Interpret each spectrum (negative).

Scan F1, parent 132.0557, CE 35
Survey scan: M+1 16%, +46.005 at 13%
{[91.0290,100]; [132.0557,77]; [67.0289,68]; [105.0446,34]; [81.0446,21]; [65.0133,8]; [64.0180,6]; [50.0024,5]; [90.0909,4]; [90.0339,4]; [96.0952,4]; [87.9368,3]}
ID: Formula candidates: C7H6N3- (score 0.90, explains 76%). The first would be C7H7N3 as [M-H]-. Under C7H6N3-: assigned ions: 105.0446 C6H5N2-, 91.0290 C5H3N2-, 67.0289 C3H3N2-, 65.0133 C3HN2-, 64.0180 C4H2N-, 50.0024 C3N-. Precursor loses HCN to 105.0446. RT = 19.9 min

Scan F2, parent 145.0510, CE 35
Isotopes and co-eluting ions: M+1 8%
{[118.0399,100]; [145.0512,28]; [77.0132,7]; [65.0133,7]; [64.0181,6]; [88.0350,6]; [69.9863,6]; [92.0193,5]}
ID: Formula candidates: C7H5N4- (score 0.84, explains 72%). The first would be C7H6N4 as [M-H]-. Under C7H5N4-: fragment formulas: 118.0399 C6H4N3-, 77.0132 C4HN2-, 65.0133 C3HN2-, 64.0181 C4H2N-. Precursor loses HCN to 118.0399. RT = 20.0 min

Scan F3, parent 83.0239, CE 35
{[83.0239,100] <precursor>; [65.0133,2] <C3HN2- (H2O lost)>; [68.0002,2] <C2N2O-•>; [74.0415,1]}
ID: C3H3N2O-; most likely C3H4N2O as [M-H]-. No structure assigned. RT = 20.1 min.
Ranked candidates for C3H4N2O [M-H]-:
1,3-Dihydroimidazol-2-one, O=c1[nH]cc[nH]1, p=0.16
something else, p=0.84

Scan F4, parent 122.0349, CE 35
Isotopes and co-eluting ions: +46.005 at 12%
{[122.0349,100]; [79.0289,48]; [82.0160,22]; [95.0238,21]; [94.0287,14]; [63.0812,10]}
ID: Precursor loses HCN to 95.0238, HNCO to 79.0289. RT = 20.1 min

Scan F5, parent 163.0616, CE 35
{[121.0508,100] <C5H5N4- (C2H2O lost)>; [82.0399,50] <C3H4N3- (C4H3NO lost)>; [136.0507,33] <C6H6N3O- (HCN lost)>; [163.0617,23] <precursor>; [121.0396,20] <C6H5N2O- (CH2N2 lost)>; [120.0556,19] <C6H6N3- (HNCO lost)>; [65.0133,16] <C3HN2- (C4H6N2O lost)>; [95.0603,11] <C5H7N2- (C2N2O lost)>; [56.9945,10]; [146.0348,10] <C7H4N3O- (NH3 lost)>; [97.0395,7] <C4H5N2O- (C3H2N2 lost)>; [66.0084,7]; [81.0446,7] <C4H5N2- (C3H2N2O lost)>; [122.9665,6]; [119.0238,5]; [106.0398,5] <C5H4N3- (C2H3NO lost)>; [50.0133,5]}
ID: Ion formula probably C7H7N4O-. This spectrum alone may not be enough to confirm it. RT = 20.2 min.
Ranked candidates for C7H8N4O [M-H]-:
2,5-dimethyl-1H-[1,2,4]triazolo[1,5-a]pyrimidin-7-one, Cc1cc(=O)n2[nH]c(C)nc2n1, p=0.07
N-(4-cyano-1-methylpyrazol-5-yl)acetamide, CC(=O)Nc1c(C#N)cnn1C, p=0.03
something else, p=0.90

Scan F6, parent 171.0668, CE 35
{[171.0668,100] <precursor>; [144.0558,51] <C8H6N3- (HCN lost)>; [65.0133,42] <C3HN2->; [89.0132,23]; [105.0446,22] <C6H5N2- (C3H2N2 lost)>; [130.0404,15] <C7H4N3- (C2H3N lost)>; [129.0446,12] <C8H5N2- (CH2N2 lost)>; [106.0397,9] <C5H4N3- (C4H3N lost)>; [81.0444,7]; [92.0573,7]; [60.8997,6]}
ID: Ion formula probably C9H7N4-. This spectrum alone may not be enough to confirm it. RT = 20.2 min.
Ranked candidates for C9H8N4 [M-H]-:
2-(2-phenylhydrazinyl)propanedinitrile, N#CC(C#N)NNc1ccccc1, p=0.14
CC(CC(C#N)C#N)C(C#N)C#N (in silico), p=0.05
2-ethylpropane-1,1,3,3-tetracarbonitrile, CCC(C(C#N)C#N)C(C#N)C#N, p=0.04
something else, p=0.77

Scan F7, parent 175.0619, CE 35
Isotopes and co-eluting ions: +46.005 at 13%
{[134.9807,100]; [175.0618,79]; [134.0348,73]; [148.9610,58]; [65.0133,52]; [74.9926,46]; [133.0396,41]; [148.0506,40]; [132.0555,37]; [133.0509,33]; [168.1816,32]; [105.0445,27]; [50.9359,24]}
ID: Precursor loses HCN to 148.0506, C2H2O to 133.0509, HNCO to 132.0555. RT = 20.2 min

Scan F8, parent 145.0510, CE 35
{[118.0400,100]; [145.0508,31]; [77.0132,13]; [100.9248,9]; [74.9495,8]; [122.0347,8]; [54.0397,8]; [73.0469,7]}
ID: Formula candidates: C7H5N4- (score 0.75, explains 49%). The first would be C7H6N4 as [M-H]-. Under C7H5N4-: fragment formulas: 118.0400 C6H4N3-, 77.0132 C4HN2-. Precursor loses HCN to 118.0400. RT = 20.4 min

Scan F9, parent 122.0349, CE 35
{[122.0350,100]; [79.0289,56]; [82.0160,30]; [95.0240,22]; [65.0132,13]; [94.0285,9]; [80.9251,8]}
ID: Precursor loses HCN to 95.0240, HNCO to 79.0289. RT = 20.4 min

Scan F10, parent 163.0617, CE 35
{[121.0509,100] <C5H5N4- (C2H2O lost)>; [82.0398,55] <C3H4N3- (C4H3NO lost)>; [163.0619,30] <precursor>; [121.0397,26] <C6H5N2O- (CH2N2 lost)>; [56.9945,23]; [136.0507,20] <C6H6N3O- (HCN lost)>; [122.9665,12]; [120.0557,11] <C6H6N3- (HNCO lost)>; [120.0430,9]; [65.0133,9] <C3HN2- (C4H6N2O lost)>; [66.0086,7]; [97.0395,7] <C4H5N2O- (C3H2N2 lost)>; [65.9973,6] <C3NO- (C4H7N3 lost)>; [100.8820,6]; [68.0380,6]; [83.0240,6] <C3H3N2O- (C4H4N2 lost)>; [104.0215,6]}
ID: Ion formula probably C7H7N4O-. This spectrum alone may not be enough to confirm it. RT = 20.5 min.
Ranked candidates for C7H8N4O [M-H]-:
2,5-dimethyl-1H-[1,2,4]triazolo[1,5-a]pyrimidin-7-one, Cc1cc(=O)n2[nH]c(C)nc2n1, p=0.07
N-(4-cyano-1-methylpyrazol-5-yl)acetamide, CC(=O)Nc1c(C#N)cnn1C, p=0.03
something else, p=0.90

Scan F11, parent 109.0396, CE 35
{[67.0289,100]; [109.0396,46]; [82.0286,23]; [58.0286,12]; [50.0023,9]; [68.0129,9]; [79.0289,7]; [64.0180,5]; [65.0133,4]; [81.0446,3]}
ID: Precursor loses HCN to 82.0286, C2H2O to 67.0289. RT = 20.6 min

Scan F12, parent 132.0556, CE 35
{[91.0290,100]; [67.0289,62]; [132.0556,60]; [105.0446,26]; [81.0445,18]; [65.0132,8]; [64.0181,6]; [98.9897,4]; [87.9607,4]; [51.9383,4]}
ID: Formula candidates: C7H6N3- (score 0.85, explains 77%). The first would be C7H7N3 as [M-H]-. Under C7H6N3-: peaks explained: 105.0446 C6H5N2-, 91.0290 C5H3N2-, 67.0289 C3H3N2-, 65.0132 C3HN2-, 64.0181 C4H2N-. Precursor loses HCN to 105.0446. RT = 20.6 min

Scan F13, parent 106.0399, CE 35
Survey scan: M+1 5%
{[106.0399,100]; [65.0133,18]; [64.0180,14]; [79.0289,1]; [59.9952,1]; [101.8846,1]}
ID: No confident match or formula. RT = 20.8 min

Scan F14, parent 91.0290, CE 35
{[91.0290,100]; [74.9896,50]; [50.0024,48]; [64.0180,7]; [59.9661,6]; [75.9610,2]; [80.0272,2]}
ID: Unassigned. The spectrum may be mixed. RT = 20.9 min

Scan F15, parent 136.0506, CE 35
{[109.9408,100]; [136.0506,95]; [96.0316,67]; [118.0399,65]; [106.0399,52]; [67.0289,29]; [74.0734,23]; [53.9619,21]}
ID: Precursor loses H2O to 118.0399, CH2O to 106.0399. RT = 21.0 min

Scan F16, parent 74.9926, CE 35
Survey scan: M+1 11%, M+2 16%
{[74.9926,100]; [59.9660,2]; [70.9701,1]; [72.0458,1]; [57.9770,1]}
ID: Likely inorganic or metal-containing ion. RT = 21.0 min

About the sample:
Acquired on: Thermo Scientific Q Exactive
Run type: pooled QC
Sample: Pooled; lc column type: HILIC; ms instrument: QE HF Orbitrap
Dataset: Glycine betaine uptake and metabolism in marine microbial communities
Repository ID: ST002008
